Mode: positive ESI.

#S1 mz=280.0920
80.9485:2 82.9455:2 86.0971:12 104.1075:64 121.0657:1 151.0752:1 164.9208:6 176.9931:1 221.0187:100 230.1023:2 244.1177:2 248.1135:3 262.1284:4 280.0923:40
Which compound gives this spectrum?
Likely Glycero-3-phosphocholine, C[N+](C)(C)CCOP(=O)([O-])OCC(O)CO (C8H20NO6P, [M+Na]+). Class: Glycerophospholipids. Eluted at 0.6 min.
Structure candidates for C8H20NO6P [M+Na]+, most likely first: 0.85 Glycero-3-phosphocholine, C[N+](C)(C)CCOP(=O)([O-])OCC(O)CO; 0.03 beta-glycerylphosphocholine, C[N+](C)(C)CCOP(=O)([O-])OC(CO)CO; 0.12 none of these
Peak assignments: 86.0971 = C5H12N+; 104.1075 = C5H14NO+ choline; 221.0187 = C5H11NaO6P+ (piece *CCOP(=O)([O-])OCC(O)CO); 280.0923 = C8H20NNaO6P+ (precursor)

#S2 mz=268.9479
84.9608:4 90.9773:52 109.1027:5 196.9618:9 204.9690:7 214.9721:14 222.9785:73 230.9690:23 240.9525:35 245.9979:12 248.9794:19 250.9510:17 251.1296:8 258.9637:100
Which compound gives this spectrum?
Likely inorganic or metal-containing ion. Eluted at 0.6 min.

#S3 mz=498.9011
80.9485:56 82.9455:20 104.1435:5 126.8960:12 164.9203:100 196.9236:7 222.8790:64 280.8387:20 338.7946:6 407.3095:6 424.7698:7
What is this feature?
Likely inorganic or metal-containing ion. Eluted at 0.6 min.

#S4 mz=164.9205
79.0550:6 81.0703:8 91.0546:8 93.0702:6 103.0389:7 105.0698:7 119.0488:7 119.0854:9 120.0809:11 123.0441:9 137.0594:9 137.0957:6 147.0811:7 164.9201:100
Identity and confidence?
Not annotated. Eluted at 0.6 min.

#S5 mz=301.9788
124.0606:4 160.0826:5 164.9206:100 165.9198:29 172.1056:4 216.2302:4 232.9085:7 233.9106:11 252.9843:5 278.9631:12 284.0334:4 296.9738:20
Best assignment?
Likely inorganic or metal-containing ion. Eluted at 0.6 min.

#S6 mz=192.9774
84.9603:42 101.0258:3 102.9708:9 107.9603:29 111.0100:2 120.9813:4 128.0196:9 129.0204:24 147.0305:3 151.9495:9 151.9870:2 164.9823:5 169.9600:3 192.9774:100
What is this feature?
Likely calcium adduct ion: CaC3H4N3O3Na+. Eluted at 0.6 min.

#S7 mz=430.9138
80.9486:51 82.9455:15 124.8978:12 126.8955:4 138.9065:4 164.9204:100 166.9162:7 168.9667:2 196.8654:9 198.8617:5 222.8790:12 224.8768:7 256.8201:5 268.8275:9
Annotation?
Likely inorganic or metal-containing ion. Eluted at 0.6 min.

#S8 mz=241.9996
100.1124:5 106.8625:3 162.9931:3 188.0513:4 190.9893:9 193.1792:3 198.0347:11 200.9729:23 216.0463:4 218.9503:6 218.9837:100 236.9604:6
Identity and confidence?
Likely inorganic or metal-containing ion. Eluted at 0.6 min.

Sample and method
Source given for the study: environmental samples
Instrument: Q Exactive
Preparation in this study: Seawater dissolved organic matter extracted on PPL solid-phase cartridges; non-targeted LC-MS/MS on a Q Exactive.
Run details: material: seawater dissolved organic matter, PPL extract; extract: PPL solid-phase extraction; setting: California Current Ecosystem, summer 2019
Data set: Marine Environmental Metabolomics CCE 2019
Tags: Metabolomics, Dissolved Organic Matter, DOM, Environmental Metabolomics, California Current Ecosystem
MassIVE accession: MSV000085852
